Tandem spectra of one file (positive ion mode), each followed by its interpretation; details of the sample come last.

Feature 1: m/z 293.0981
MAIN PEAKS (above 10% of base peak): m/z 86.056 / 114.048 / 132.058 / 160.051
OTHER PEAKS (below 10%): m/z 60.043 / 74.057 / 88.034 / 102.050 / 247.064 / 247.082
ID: Composition C10H17N2O8+; not identified further. Retention time: 0.3 min.

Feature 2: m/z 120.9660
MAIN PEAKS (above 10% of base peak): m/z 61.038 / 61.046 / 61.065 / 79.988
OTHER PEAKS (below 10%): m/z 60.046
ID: Formula: undetermined. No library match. Retention time: 0.4 min.

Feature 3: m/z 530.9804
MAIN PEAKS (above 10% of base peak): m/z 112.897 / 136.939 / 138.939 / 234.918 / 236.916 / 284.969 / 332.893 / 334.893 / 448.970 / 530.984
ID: Likely inorganic or metal-containing ion. Retention time: 0.4 min.

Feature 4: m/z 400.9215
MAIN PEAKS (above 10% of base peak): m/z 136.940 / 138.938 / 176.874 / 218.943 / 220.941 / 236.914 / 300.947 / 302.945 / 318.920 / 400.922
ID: Likely inorganic or metal-containing ion. Retention time: 0.4 min.

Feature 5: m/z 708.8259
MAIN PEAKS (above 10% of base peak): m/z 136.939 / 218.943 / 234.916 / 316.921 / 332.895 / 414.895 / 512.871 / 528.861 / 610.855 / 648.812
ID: Neutral losses: C2H4O2 to 648.812, H3PO4 to 610.855. Formula: undetermined. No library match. Retention time: 0.5 min.

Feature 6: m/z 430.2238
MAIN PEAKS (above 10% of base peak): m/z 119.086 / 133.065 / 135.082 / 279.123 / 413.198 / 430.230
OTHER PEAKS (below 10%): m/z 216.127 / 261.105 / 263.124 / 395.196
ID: Neutral losses: NH3 to 413.198. Small ions: 135.082 C9H11O+, 119.086 C9H11+. Formula: undetermined. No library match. Retention time: 0.7 min.

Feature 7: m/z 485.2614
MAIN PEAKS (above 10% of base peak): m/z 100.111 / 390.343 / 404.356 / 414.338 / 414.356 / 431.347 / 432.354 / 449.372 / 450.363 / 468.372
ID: Small ions: 100.111 C6H14N+. Formula: undetermined. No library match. Retention time: 1.0 min.

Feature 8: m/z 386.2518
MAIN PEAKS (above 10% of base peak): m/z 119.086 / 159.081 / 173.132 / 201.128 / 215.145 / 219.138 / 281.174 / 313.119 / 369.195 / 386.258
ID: Small ions: 119.086 C9H11+. Formula: undetermined. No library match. Retention time: 1.2 min.

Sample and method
Method: positive mode
Run type: pooled QC
Title: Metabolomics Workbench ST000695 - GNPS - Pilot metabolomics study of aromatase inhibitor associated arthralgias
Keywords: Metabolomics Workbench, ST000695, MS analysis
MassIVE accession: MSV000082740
